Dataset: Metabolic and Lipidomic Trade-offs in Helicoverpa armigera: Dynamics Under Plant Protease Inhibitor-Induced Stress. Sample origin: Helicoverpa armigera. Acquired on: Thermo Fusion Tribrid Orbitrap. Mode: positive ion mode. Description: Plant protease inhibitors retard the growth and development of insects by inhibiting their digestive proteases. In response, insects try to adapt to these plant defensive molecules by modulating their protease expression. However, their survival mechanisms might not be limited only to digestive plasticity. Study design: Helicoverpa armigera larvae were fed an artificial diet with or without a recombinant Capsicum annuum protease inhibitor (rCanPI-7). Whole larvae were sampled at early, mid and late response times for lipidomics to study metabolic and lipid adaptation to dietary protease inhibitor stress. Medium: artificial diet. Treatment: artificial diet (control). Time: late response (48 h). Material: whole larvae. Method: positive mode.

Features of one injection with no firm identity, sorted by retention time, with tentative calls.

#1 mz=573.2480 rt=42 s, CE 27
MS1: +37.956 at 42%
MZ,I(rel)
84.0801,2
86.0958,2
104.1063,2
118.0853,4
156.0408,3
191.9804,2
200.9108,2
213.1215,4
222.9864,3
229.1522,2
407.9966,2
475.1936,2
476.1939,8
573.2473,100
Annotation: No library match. No confident formula. Low-mass fragments fit 118.0853 C5H12NO2+, 104.1063 C5H14NO+, 86.0958 C5H12N+, 84.0801 C5H10N+. Commonly read as 104.1063 (choline), 86.0958 (leucine or isoleucine immonium), 84.0801 (lysine or pipecolate immonium), though other structures fit.

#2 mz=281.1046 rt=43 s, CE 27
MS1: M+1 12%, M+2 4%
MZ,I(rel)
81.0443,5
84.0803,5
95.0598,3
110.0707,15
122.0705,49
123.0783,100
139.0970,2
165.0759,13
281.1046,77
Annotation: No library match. Ranked ion formulas (unconfirmed): C10H18N4NaO2S+ (97% of fragment height). Low-mass fragments fit 122.0705 C6H8N3+, 110.0707 C5H8N3+, 81.0443 C4H5N2+. Commonly read as 110.0707 (histidine immonium), though other structures fit.

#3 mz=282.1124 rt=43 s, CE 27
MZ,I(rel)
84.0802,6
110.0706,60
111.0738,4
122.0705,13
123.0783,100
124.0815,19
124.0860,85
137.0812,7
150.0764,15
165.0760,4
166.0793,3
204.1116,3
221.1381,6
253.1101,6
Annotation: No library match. No confident formula. Low-mass fragments fit 150.0764 C6H8N5+, 137.0812 C6H9N4+, 124.0860 C6H10N3+, 122.0705 C6H8N3+, 110.0706 C5H8N3+, 84.0802 C5H10N+. Commonly read as 110.0706 (histidine immonium), though other structures fit. The spectrum may be mixed.

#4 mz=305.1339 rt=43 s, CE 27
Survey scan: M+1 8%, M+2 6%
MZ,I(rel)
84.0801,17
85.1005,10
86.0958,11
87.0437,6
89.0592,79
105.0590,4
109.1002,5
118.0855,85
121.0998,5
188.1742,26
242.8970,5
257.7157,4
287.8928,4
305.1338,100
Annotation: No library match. No confident formula. Low-mass fragments fit 118.0855 C5H12NO2+, 109.1002 C8H13+, 89.0592 C4H9O2+, 87.0437 C4H7O2+, 86.0958 C5H12N+, 85.1005 C6H13+, 84.0801 C5H10N+. Commonly read as 89.0592 (polyethylene glycol unit), 84.0801 (lysine or pipecolate immonium), though other structures fit.

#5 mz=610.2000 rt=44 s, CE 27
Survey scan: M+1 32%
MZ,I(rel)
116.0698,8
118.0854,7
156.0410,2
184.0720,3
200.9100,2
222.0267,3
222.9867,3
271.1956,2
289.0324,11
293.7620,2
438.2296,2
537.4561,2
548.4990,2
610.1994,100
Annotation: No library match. No confident formula. Low-mass fragments fit 118.0854 C5H12NO2+, 116.0698 C5H10NO2+.

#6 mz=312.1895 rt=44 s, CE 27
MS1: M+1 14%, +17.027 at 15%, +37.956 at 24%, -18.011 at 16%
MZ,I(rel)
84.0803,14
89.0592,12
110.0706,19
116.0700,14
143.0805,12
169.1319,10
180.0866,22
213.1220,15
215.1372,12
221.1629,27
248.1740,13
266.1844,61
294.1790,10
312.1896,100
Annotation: Fragments: 266.1844 C14H24N3O2+, 221.1629 C13H21N2O+, 213.1220 C10H17N2O3+, 110.0706 C5H8N3+. Likely formula C15H25N3O4 ([M+H]+, ion C15H26N3O4+).

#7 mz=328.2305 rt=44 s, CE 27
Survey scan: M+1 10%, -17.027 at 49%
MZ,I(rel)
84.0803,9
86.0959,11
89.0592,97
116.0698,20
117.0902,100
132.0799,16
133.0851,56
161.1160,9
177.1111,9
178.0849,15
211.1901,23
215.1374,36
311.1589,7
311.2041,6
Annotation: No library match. No confident formula. Low-mass fragments fit 117.0902 C6H13O2+, 116.0698 C5H10NO2+, 89.0592 C4H9O2+, 86.0959 C5H12N+, 84.0803 C5H10N+. Commonly read as 89.0592 (polyethylene glycol unit), though other structures fit.

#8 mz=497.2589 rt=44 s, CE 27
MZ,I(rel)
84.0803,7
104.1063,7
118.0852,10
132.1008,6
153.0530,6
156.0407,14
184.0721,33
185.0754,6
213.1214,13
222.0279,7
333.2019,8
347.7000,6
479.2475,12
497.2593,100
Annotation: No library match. No confident formula. Low-mass fragments fit 132.1008 C6H14NO2+, 118.0852 C5H12NO2+, 104.1063 C5H14NO+, 84.0803 C5H10N+. Commonly read as 104.1063 (choline), 84.0803 (lysine or pipecolate immonium), though other structures fit. The spectrum may be mixed.

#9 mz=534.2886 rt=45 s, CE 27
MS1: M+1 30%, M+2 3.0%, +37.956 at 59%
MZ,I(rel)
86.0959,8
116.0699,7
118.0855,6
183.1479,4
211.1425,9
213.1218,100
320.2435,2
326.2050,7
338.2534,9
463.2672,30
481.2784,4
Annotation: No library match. No confident formula. Low-mass fragments fit 118.0855 C5H12NO2+, 116.0699 C5H10NO2+, 86.0959 C5H12N+.

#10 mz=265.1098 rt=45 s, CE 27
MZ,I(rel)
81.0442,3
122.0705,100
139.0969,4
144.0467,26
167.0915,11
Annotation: Main product ions: 144.0467 C6H10NOS+, 122.0705 C6H8N3+. Tentative composition C12H17N4OS+. The spectrum may be mixed.

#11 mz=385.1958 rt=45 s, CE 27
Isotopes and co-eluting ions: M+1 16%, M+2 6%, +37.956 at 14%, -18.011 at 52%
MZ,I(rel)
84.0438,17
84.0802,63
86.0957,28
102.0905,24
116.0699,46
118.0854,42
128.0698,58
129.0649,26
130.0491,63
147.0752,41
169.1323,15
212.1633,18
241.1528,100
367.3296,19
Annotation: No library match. No confident formula. Low-mass fragments fit 147.0752 C5H11N2O3+, 130.0491 C5H8NO3+, 129.0649 C5H9N2O2+, 128.0698 C6H10NO2+, 118.0854 C5H12NO2+, 116.0699 C5H10NO2+, 86.0957 C5H12N+, 84.0802 C5H10N+. Commonly read as 86.0957 (leucine or isoleucine immonium), 84.0802 (lysine or pipecolate immonium), though other structures fit.

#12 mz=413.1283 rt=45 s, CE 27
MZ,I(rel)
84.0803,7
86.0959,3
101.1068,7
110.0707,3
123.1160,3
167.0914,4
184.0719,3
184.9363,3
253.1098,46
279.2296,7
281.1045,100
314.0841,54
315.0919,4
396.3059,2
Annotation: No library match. No confident formula. Low-mass fragments fit 101.1068 C5H13N2+, 84.0803 C5H10N+. The spectrum may be mixed.

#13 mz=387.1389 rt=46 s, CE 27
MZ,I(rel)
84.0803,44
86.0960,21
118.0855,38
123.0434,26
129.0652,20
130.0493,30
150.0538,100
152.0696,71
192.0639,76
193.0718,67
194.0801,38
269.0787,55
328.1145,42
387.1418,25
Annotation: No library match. No confident formula. Low-mass fragments fit 152.0696 C8H10NO2+, 130.0493 C5H8NO3+, 129.0652 C5H9N2O2+, 123.0434 C7H7O2+, 118.0855 C5H12NO2+, 86.0960 C5H12N+, 84.0803 C5H10N+. Commonly read as 86.0960 (leucine or isoleucine immonium), 84.0803 (lysine or pipecolate immonium), though other structures fit. The spectrum may be mixed.

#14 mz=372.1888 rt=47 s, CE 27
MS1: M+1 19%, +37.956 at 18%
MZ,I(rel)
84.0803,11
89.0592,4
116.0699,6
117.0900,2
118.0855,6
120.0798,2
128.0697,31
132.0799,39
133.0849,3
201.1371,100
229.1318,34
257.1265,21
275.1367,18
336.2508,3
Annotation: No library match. No confident formula. Low-mass fragments fit 132.0799 C9H10N+, 128.0697 C6H10NO2+, 118.0855 C5H12NO2+, 116.0699 C5H10NO2+, 84.0803 C5H10N+.

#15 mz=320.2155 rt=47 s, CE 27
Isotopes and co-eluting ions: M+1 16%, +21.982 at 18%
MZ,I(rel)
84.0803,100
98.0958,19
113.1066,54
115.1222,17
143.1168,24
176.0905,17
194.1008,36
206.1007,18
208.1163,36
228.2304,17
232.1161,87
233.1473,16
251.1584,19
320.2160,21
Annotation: Peaks explained: 232.1161 C10H18NO5+, 84.0803 C5H10N+. Tentative composition C14H30N3O5+.
